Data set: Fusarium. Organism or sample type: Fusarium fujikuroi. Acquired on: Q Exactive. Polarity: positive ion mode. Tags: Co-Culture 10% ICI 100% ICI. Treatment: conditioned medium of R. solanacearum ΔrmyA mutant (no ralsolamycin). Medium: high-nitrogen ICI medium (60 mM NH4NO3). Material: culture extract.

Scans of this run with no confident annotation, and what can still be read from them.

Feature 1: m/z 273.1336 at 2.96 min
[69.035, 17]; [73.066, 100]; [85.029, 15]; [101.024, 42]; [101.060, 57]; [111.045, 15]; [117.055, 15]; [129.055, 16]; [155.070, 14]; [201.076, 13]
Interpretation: Ranked ion formulas (unconfirmed): C13H21O6+ 0.82. If right, neutral C13H20O6, [M+H]+. If C13H21O6+: fragments: 201.076 C9H13O5+, 155.070 C8H11O3+, 129.055 C6H9O3+, 117.055 C5H9O3+, 111.045 C6H7O2+, 101.060 C5H9O2+, 101.024 C4H5O3+, 85.029 C4H5O2+, 73.066 C4H9O+, 69.035 C4H5O+.

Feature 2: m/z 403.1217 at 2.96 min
[73.066, 60] "C4H9O+"; [115.076, 55] "C6H11O2+"; [143.071, 59]; [245.063, 57] "C8H14NaO7+"; [291.075, 50]; [313.054, 100] "C11H14NaO9+ (C4H10O2 lost)"; [385.109, 63]; [387.127, 56]; [401.146, 62]; [403.120, 84] "C15H24NaO11+ precursor"
Interpretation: Ion formula probably C15H24NaO11+. This ion alone may not settle the call.

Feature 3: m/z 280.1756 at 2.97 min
[73.066, 70] "C4H9O+"; [79.022, 60]; [101.060, 34] "C5H9O2+"; [134.027, 57]; [137.060, 37] "C8H9O2+"; [143.071, 100]; [145.086, 36] "C7H13O3+"; [159.044, 36]; [210.074, 70]; [263.996, 52]
Interpretation: Ion formula probably C12H26NO6+. A better scan would help confirm this.

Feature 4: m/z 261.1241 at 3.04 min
[73.066, 32] "C4H9O+"; [86.061, 37] "C4H8NO+"; [89.024, 9] "C3H5O3+"; [114.055, 13] "C5H8NO2+"; [120.081, 100] "C8H10N+"; [171.065, 23]; [189.076, 30]; [233.128, 9] "C13H17N2O2+ (CO lost)"; [243.123, 18]; [261.123, 86] "C14H17N2O3+ precursor"
Interpretation: Likely formula C14H16N2O3 ([M+H]+, ion C14H17N2O3+).

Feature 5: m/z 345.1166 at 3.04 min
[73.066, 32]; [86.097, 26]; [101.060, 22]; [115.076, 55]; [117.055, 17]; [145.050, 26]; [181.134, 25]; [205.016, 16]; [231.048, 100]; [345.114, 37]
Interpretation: Small ions: 117.055 C5H9O3+, 101.060 C5H9O2+, 86.097 C5H12N+, 73.066 C4H9O+. Often a marker: 86.097 (leucine or isoleucine immonium); isomers are possible.

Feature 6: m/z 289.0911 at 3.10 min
[73.066, 100] "C4H9O+"; [85.029, 34] "C4H5O2+"; [86.061, 36]; [87.045, 46] "C4H7O2+"; [101.060, 74] "C5H9O2+"; [115.039, 45] "C5H7O3+"; [117.055, 34] "C5H9O3+"; [129.055, 63] "C6H9O3+"; [143.071, 61]; [211.144, 33]
Interpretation: Ion formula probably C12H17O8+.

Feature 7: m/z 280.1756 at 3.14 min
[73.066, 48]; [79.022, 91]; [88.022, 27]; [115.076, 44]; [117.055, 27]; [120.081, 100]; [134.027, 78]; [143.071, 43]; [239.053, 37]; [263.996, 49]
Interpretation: Ion formula probably C12H26NO6+.

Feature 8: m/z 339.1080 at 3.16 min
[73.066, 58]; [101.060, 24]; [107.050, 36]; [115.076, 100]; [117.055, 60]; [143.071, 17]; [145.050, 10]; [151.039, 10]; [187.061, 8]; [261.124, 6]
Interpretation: Ranked ion formulas (unconfirmed): C16H19O8+ 0.67; C17H15N4O4+ 0.21. If C16H19O8+: peaks explained: 187.061 C8H11O5+, 151.039 C8H7O3+, 145.050 C6H9O4+, 117.055 C5H9O3+, 115.076 C6H11O2+, 107.050 C7H7O+, 101.060 C5H9O2+, 73.066 C4H9O+.

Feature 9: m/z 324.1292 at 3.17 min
[73.066, 64] "C4H9O+"; [101.024, 16] "C4H5O3+"; [101.061, 17] "C5H9O2+"; [115.076, 67] "C6H11O2+"; [117.055, 32] "C5H9O3+"; [129.055, 21] "C6H9O3+"; [143.071, 100]; [173.081, 68] "C8H13O4+"; [189.076, 24] "C8H13O5+"; [197.081, 28] "C10H13O4+"
Interpretation: Likely formula C12H18O9 ([M+NH4]+, ion C12H22NO9+).

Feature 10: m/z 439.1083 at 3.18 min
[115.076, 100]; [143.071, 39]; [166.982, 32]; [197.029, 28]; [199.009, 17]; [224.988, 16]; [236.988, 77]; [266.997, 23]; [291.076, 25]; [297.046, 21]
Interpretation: Unassigned.

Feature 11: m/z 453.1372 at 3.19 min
[115.076, 69] "C6H11O2+"; [143.016, 30]; [143.071, 17]; [161.026, 22]; [185.043, 100] "C6H10NaO5+"; [205.016, 13]; [215.001, 20]; [233.011, 47]; [239.053, 14] "C9H12NaO6+"; [453.135, 20] "C19H26NaO11+ precursor"
Interpretation: Ion formula probably C19H26NaO11+. A better scan would help confirm this.

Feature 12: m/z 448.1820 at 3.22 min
[73.066, 16] "C4H9O+"; [107.050, 100] "C7H7O+"; [108.053, 8]; [115.076, 32] "C6H11O2+"; [117.055, 8] "C5H9O3+"; [143.071, 6]; [151.039, 22] "C8H7O3+"; [161.012, 7]; [191.060, 12] "C10H9NO3+•"; [225.074, 10]
Interpretation: Ion formula probably C19H30NO11+.

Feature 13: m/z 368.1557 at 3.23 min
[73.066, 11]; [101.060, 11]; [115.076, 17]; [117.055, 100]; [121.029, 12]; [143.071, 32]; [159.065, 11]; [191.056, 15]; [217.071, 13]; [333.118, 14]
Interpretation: Ranked ion formulas (unconfirmed): C14H26NO10+ 0.65. If C14H26NO10+: fragments: 333.118 C14H21O9+, 217.071 C9H13O6+, 191.056 C7H11O6+, 159.065 C7H11O4+, 121.029 C7H5O2+, 117.055 C5H9O3+, 115.076 C6H11O2+, 101.060 C5H9O2+, 73.066 C4H9O+. Losses from the precursor: H2O + NH3 to 333.118.

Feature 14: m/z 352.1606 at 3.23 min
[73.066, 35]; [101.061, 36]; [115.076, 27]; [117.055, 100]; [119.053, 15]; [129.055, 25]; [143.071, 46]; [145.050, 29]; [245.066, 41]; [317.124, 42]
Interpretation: Losses from the precursor: H2O + NH3 to 317.124. Small ions: 117.055 C5H9O3+, 101.061 C5H9O2+, 73.066 C4H9O+.

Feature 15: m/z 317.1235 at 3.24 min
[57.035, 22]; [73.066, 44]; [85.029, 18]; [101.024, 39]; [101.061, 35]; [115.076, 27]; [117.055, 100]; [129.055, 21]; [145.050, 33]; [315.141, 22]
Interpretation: Ranked ion formulas (unconfirmed): C14H21O8+ 0.84. If right, neutral C14H20O8, [M+H]+. If C14H21O8+: fragments: 145.050 C6H9O4+, 129.055 C6H9O3+, 117.055 C5H9O3+, 115.076 C6H11O2+, 101.061 C5H9O2+, 101.024 C4H5O3+, 85.029 C4H5O2+, 73.066 C4H9O+, 57.035 C3H5O+.

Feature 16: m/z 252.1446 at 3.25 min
[73.066, 15] "C4H9O+"; [107.050, 15] "C7H7O+"; [115.076, 11] "C6H11O2+"; [117.055, 7] "C5H9O3+"; [121.029, 8] "C7H5O2+"; [132.012, 9]; [143.071, 100]; [144.074, 9]; [151.039, 14]; [226.053, 6]
Interpretation: Likely formula C10H18O6 ([M+NH4]+, ion C10H22NO6+).
Structure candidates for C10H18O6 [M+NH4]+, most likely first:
  7-(2,3-dihydroxypropoxy)-7-oxoheptanoic acid, O=C(O)CCCCCC(=O)OCC(O)CO (in silico), p=0.13
  O=C(O)CCCCCC(=O)OC(CO)CO (in silico), p=0.04
  something else, p=0.83

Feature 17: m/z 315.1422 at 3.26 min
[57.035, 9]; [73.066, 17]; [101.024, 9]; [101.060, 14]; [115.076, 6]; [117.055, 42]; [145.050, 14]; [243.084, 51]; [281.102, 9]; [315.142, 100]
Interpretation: Small ions: 117.055 C5H9O3+, 101.060 C5H9O2+, 101.024 C4H5O3+, 73.066 C4H9O+, 57.035 C3H5O+.

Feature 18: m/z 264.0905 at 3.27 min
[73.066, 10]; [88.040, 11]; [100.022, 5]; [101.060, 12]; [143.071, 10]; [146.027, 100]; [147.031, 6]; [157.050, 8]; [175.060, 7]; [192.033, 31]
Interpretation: Ranked ion formulas (unconfirmed): C10H18NO5S+ 0.62. If right, neutral C10H17NO5S, [M+H]+. If C10H18NO5S+: peaks explained: 192.033 C6H10NO4S+, 175.060 C7H11O5+, 157.050 C7H9O4+, 146.027 C5H8NO2S+, 101.060 C5H9O2+, 100.022 C4H6NS+, 88.040 C3H6NO2+, 73.066 C4H9O+.

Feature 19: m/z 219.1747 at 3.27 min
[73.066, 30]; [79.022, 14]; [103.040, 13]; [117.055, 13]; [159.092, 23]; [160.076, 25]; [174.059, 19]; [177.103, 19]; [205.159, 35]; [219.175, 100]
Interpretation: Small ions: 73.066 C4H9O+.

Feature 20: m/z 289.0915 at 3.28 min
[73.066, 100] "C4H9O+"; [85.029, 42] "C4H5O2+"; [86.061, 40]; [87.045, 25] "C4H7O2+"; [101.024, 17] "C4H5O3+"; [101.060, 56] "C5H9O2+"; [115.039, 36] "C5H7O3+"; [117.055, 28] "C5H9O3+"; [129.055, 19] "C6H9O3+"; [143.071, 52]
Interpretation: Ion formula probably C12H17O8+.

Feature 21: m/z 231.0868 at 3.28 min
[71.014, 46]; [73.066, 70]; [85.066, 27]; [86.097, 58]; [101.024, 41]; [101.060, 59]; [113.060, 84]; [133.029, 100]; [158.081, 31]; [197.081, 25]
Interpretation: Small ions: 101.060 C5H9O2+, 101.024 C4H5O3+, 85.066 C5H9O+, 73.066 C4H9O+, 71.014 C3H3O2+.

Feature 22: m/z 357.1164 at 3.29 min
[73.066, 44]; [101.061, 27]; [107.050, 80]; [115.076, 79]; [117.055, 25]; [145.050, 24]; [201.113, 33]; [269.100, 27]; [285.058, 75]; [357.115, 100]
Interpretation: Ranked ion formulas (unconfirmed): C10H22N4O8P+ 0.10. Small ions: 117.055 C5H9O3+, 101.061 C5H9O2+, 73.066 C4H9O+.

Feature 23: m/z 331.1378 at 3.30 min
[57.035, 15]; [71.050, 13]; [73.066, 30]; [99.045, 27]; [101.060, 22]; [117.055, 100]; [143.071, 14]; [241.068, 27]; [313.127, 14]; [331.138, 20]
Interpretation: Small ions: 117.055 C5H9O3+, 101.060 C5H9O2+, 99.045 C5H7O2+, 73.066 C4H9O+, 71.050 C4H7O+, 57.035 C3H5O+.

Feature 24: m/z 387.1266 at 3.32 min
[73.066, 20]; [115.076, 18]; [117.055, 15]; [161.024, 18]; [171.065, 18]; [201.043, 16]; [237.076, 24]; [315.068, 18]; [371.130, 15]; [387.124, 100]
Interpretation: Small ions: 117.055 C5H9O3+, 73.066 C4H9O+.

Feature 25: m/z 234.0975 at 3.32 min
[73.066, 58] "C4H9O+"; [101.060, 50] "C5H9O2+"; [111.045, 20] "C6H7O2+"; [113.060, 26] "C6H9O2+"; [115.039, 23] "C5H7O3+"; [129.055, 98] "C6H9O3+"; [133.029, 100] "C8H5O2+"; [143.071, 61]; [171.065, 28] "C8H11O4+ (CH5NO2 lost)"; [187.097, 18]
Interpretation: Ion formula probably C9H16NO6+. The call may need more than this one scan.

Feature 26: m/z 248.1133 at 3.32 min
[73.066, 11] "C4H9O+"; [85.066, 8] "C5H9O+"; [101.060, 14] "C5H9O2+"; [113.060, 100] "C6H9O2+"; [114.064, 7]; [121.029, 33] "C7H5O2+"; [155.070, 9] "C8H11O3+ (C2H7NO3 lost)"; [197.081, 18]; [215.092, 11]; [231.086, 20] "C10H15O6+ (NH3 lost)"
Interpretation: Ion formula probably C10H18NO6+. A better scan would help confirm this.

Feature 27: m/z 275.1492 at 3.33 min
[73.066, 100] "C4H9O+"; [74.069, 4]; [85.029, 79] "C4H5O2+"; [86.033, 4]; [101.061, 9] "C5H9O2+"; [103.040, 13] "C4H7O3+"; [131.034, 53] "C5H7O4+"; [157.086, 5] "C8H13O3+"; [185.081, 11] "C9H13O4+ (C4H10O2 lost)"; [203.092, 30] "C9H15O5+ (C4H8O lost)"
Interpretation: Ion formula probably C13H23O6+.

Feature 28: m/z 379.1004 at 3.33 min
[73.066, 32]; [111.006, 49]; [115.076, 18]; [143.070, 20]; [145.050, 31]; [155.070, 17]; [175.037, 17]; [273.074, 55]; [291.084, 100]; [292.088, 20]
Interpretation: Small ions: 73.066 C4H9O+.

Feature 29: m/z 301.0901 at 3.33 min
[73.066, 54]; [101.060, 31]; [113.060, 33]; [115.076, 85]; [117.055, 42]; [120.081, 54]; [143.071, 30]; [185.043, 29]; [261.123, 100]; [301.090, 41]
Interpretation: Small ions: 120.081 C8H10N+, 117.055 C5H9O3+, 101.060 C5H9O2+, 73.066 C4H9O+. Often a marker: 120.081 (phenylalanine immonium); isomers are possible.

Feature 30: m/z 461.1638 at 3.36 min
[73.066, 14] "C4H9O+"; [107.050, 13] "C7H7O+"; [115.076, 18] "C6H11O2+"; [117.055, 12] "C5H9O3+"; [143.071, 12]; [227.053, 19] "C8H12NaO6+"; [255.048, 24] "C9H12NaO7+"; [289.061, 16]; [459.142, 19]; [461.163, 100] "C18H30NaO12+ precursor"
Interpretation: Ion formula probably C18H30NaO12+. This ion alone may not settle the call.

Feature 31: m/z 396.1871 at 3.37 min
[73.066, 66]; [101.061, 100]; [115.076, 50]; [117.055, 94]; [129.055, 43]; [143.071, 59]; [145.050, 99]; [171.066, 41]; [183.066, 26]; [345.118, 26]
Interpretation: Small ions: 117.055 C5H9O3+, 101.061 C5H9O2+, 73.066 C4H9O+.

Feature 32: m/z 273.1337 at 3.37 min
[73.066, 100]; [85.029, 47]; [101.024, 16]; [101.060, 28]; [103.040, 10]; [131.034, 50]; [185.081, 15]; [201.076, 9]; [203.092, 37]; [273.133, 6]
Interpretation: Ranked ion formulas (unconfirmed): C13H21O6+ 0.78. If right, neutral C13H20O6, [M+H]+. If C13H21O6+: main product ions: 203.092 C9H15O5+, 201.076 C9H13O5+, 185.081 C9H13O4+, 131.034 C5H7O4+, 103.040 C4H7O3+, 101.060 C5H9O2+, 101.024 C4H5O3+, 85.029 C4H5O2+, 73.066 C4H9O+.

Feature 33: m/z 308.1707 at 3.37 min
[73.066, 100] "C4H9O+"; [101.024, 29] "C4H5O3+"; [101.060, 55] "C5H9O2+"; [117.055, 24] "C5H9O3+"; [129.055, 13] "C6H9O3+"; [131.034, 24] "C5H7O4+"; [143.071, 54]; [173.081, 14] "C8H13O4+"; [201.076, 38]; [273.134, 47] "C13H21O6+ (H2O + NH3 lost)"
Interpretation: Ion formula probably C13H26NO7+. A better scan would help confirm this.

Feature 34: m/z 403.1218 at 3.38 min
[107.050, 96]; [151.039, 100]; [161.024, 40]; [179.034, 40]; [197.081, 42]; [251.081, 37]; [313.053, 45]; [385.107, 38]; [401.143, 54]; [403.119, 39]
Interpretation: Not annotated.
